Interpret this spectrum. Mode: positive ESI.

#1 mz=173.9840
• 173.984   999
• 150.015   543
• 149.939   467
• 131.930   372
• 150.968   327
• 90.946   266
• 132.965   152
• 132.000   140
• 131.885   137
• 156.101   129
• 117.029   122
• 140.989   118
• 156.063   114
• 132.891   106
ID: Tentative composition C5H4NO4S+. A better scan would help confirm this. Some main peaks are unassigned, so the spectrum may be mixed. Retention 141 s.

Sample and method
Instrument: maXis
Run type: blank
Dataset: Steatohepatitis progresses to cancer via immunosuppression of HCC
